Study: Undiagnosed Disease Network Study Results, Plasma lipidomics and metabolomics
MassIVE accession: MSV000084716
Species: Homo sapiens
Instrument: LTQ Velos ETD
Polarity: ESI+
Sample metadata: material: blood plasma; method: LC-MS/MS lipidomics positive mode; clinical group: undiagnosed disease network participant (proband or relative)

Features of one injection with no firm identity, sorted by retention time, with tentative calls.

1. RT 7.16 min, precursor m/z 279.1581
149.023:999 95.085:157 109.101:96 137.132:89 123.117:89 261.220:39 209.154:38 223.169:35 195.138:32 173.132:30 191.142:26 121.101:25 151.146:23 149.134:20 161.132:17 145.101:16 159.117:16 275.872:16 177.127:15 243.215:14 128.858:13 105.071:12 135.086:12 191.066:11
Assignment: C16H23O4+; most likely C16H22O4 as [M+H]+. No structure assigned. Class: Benzene and substituted derivatives.
Ranked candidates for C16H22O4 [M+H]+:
- Dibutyl phthalate, CCCCOC(=O)c1ccccc1C(=O)OCCCC, p=0.30
- Diisobutyl phthalate, CC(C)COC(=O)c1ccccc1C(=O)OCC(C)C, p=0.07
- MEHP, CCCCC(CC)COC(=O)c1ccccc1C(=O)O, p=0.05
- not listed, p=0.58
Peak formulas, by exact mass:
- 95.085 = C7H11+
- 109.101 = C8H13+
- 123.117 = C9H15+
- 137.132 = C10H17+
- 149.023 = C8H5O3+

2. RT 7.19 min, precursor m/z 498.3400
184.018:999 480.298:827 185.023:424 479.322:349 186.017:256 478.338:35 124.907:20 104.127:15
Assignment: Best ion formula, uncertain: C27H48NO7+. This scan alone may not settle the call. Some main peaks are unassigned, so the spectrum may be mixed.

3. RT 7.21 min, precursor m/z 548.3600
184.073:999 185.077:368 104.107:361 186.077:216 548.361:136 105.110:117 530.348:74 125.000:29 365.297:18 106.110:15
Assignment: Tentatively the lipid LPC 20:3 (C28H52NO7P, [M+H]+). What was isolated is the M+2 isotope of that ion.

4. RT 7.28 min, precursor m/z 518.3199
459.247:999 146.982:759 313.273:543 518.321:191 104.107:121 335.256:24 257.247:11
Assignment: Tentatively the lipid LPC 16:0 (C24H50NO7P, [M+Na]+).
Peak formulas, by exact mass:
- 104.107 = C5H14NO+
- 146.982 = C2H5NaO4P+
- 313.273 = C19H37O3+
- 459.247 = C21H41NaO7P+
- 518.321 = C24H50NNaO7P+ (precursor)

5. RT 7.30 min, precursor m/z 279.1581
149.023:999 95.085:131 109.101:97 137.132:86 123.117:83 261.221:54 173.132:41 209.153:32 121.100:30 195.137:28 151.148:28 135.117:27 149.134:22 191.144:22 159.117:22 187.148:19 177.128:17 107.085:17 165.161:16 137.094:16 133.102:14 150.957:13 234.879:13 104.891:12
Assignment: C16H23O4+; most likely C16H22O4 as [M+H]+. No structure assigned.
Ranked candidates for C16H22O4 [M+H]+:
- Dibutyl phthalate, CCCCOC(=O)c1ccccc1C(=O)OCCCC, p=0.30
- Diisobutyl phthalate, CC(C)COC(=O)c1ccccc1C(=O)OCC(C)C, p=0.07
- MEHP, CCCCC(CC)COC(=O)c1ccccc1C(=O)O, p=0.05
- not listed, p=0.58
Peak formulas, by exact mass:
- 95.085 = C7H11+
- 109.101 = C8H13+
- 123.117 = C9H15+
- 137.132 = C10H17+
- 149.023 = C8H5O3+
- 173.132 = C13H17+

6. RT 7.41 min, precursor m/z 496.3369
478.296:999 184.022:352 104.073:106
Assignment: The ion is C24H51NO7P+. This scan alone may not settle the call. Some main peaks are unassigned, so the spectrum may be mixed.

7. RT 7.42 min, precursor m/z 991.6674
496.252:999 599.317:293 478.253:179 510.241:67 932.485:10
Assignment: The ion is C48H101N2O14P2+. This scan alone may not settle the call.

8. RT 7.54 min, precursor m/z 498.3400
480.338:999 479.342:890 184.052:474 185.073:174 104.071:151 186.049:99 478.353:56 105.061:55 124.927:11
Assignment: Best ion formula, uncertain: C27H48NO7+. This scan alone may not settle the call. Some main peaks are unassigned, so the spectrum may be mixed.

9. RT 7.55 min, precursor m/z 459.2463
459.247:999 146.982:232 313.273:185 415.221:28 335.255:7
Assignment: [M+Na]+ of C21H41O7P; a weak lead is C=COP(=O)(O)OCC(O)COC(=O)CCCCCCCCCCCCCCC or something close to it. Class: Glycerophospholipids.
Ranked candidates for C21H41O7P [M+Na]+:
- C=COP(=O)(O)OCC(O)COC(=O)CCCCCCCCCCCCCCC, p=0.25
- CCCCCCCCCCCCCCCC(=O)OCC(O)COP1(=O)OCCO1 (in silico), p=0.10
- not listed, p=0.65
Peak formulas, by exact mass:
- 146.982 = C2H5NaO4P+
- 313.273 = C19H37O3+
- 459.247 = C21H41NaO7P+ (precursor)

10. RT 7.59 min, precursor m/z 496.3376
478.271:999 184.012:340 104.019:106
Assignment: The ion is C24H51NO7P+. This scan alone may not settle the call. Some main peaks are unassigned, so the spectrum may be mixed.

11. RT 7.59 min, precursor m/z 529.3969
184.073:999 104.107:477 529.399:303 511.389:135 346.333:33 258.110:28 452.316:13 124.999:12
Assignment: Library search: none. Candidate ion formulas, none certain: C25H58N2O7P+ (score 0.45, explains 96%). Mass differences fit H2O to 511.389. Fragments with one fitting formula: 104.107 C5H14NO+.

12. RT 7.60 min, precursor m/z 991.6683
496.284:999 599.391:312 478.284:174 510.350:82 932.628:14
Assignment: The ion is C48H101N2O14P2+. This scan alone may not settle the call.
Peak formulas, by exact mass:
- 496.284 = C33H38NO3+

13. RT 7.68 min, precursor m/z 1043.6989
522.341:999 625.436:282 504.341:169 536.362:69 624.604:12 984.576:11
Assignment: The ion is C52H105N2O14P2+. This scan alone may not settle the call. Some main peaks are unassigned, so the spectrum may be mixed.

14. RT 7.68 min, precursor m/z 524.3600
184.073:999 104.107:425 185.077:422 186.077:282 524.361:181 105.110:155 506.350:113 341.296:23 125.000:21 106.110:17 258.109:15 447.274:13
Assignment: The ion is C26H53NO7P+. Class: Glycerophospholipids. What was isolated is the M+2 isotope of that ion.

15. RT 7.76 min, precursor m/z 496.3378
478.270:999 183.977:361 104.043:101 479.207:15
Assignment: Best ion formula, uncertain: C24H51NO7P+. May be an in-source fragment. Some main peaks are unassigned, so the spectrum may be mixed.

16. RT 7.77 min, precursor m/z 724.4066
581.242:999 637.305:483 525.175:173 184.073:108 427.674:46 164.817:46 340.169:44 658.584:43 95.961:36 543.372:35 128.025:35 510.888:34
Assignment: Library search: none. Candidate ion formulas, none certain: C32H63NNaO15+ (score 0.08, explains 75%).
